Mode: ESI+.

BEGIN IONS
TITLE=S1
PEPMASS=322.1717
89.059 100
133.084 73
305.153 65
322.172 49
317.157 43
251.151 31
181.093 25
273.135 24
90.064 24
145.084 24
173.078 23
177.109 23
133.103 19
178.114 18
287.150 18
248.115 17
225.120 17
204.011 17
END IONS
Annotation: Low-mass fragments fit 89.059 C4H9O2+. RT 170 s.

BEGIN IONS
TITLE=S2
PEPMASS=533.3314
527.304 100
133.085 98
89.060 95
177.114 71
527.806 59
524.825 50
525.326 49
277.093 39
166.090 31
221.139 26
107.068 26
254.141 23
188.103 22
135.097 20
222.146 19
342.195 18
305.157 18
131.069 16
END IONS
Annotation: Tentative composition C27H49O10+. The call may need more than this one scan. RT 210 s.

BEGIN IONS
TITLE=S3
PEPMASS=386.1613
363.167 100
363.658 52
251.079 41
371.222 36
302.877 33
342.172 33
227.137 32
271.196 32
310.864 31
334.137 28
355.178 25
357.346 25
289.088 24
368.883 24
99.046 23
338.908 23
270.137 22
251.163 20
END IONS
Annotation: Neutral losses: CO2 to 342.172. Low-mass fragments fit 99.046 C5H7O2+. RT 176 s.

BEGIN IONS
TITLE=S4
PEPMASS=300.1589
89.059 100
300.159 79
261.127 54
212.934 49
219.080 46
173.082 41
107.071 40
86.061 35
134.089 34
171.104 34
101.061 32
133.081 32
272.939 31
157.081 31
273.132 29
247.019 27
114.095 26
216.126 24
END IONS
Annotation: Low-mass fragments fit 101.061 C5H9O2+, 89.059 C4H9O2+, 86.061 C4H8NO+. RT 166 s.

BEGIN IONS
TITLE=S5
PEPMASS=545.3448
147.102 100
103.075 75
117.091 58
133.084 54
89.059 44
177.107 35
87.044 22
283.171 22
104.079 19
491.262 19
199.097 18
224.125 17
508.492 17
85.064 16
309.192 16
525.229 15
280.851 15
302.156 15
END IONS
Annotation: Low-mass fragments fit 89.059 C4H9O2+, 87.044 C4H7O2+. RT 271 s.

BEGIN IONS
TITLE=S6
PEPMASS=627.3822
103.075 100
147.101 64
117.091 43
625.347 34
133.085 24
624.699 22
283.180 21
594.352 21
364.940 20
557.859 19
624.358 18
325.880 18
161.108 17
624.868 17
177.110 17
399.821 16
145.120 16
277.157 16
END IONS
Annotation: Unassigned. RT 295 s.

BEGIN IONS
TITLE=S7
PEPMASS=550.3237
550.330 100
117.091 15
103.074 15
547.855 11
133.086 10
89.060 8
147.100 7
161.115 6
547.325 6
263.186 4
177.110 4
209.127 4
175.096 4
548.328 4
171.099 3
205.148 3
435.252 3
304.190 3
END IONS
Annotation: Low-mass fragments fit 89.060 C4H9O2+. RT 291 s.

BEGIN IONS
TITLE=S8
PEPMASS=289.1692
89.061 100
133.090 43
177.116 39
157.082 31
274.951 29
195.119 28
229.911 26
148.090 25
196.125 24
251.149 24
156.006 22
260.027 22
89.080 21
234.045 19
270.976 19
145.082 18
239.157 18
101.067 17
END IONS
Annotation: Low-mass fragments fit 89.061 C4H9O2+. RT 166 s.

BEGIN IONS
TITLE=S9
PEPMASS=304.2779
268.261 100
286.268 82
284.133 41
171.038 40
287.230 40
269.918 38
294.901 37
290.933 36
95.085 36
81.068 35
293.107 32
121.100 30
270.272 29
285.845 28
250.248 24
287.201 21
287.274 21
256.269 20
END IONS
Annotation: Neutral losses: H2O to 286.268, 3 H2O to 250.248. RT 300 s.

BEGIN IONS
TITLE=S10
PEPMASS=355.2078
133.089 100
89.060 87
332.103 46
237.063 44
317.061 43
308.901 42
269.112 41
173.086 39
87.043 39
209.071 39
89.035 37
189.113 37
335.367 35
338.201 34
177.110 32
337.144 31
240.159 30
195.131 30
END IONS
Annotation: Low-mass fragments fit 89.060 C4H9O2+, 87.043 C4H7O2+. RT 180 s.

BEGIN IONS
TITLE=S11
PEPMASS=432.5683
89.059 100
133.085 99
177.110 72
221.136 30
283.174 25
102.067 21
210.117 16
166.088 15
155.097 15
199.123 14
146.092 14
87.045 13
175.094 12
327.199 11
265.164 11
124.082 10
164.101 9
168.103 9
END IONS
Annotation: Low-mass fragments fit 89.059 C4H9O2+, 87.045 C4H7O2+. RT 220 s.

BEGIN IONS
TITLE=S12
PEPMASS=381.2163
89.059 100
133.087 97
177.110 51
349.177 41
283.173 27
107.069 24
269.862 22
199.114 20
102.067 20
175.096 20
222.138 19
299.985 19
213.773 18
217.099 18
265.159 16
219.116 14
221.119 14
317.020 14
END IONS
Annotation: Low-mass fragments fit 107.069 C4H11O3+, 89.059 C4H9O2+. RT 214 s.

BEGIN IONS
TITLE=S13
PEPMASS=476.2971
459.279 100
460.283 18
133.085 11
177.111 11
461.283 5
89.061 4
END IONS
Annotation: Formula candidates: C27H42NO6+ (score 0.12, explains 90%). RT 163 s.

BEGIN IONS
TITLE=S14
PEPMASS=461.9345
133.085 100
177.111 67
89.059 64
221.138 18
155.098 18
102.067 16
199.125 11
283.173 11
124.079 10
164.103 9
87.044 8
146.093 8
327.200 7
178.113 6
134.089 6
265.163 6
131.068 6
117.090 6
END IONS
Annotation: Low-mass fragments fit 89.059 C4H9O2+, 87.044 C4H7O2+. RT 224 s.

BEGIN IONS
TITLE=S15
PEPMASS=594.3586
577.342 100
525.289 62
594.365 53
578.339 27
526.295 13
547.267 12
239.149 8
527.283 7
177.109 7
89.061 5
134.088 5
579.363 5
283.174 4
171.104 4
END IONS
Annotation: Neutral losses: C5H8 to 526.295. Low-mass fragments fit 89.061 C4H9O2+. RT 167 s.

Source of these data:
Sample origin: Homo sapiens
MS platform: maXis
Study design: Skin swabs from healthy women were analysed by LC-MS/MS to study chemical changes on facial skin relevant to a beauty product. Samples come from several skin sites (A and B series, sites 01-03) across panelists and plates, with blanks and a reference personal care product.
Run details: extract: ethanol-water 1:1; material: facial skin swab; method: C18 reverse phase, ESI positive, maXis; clinical group: healthy
Study: Shiseido skin samples
Repository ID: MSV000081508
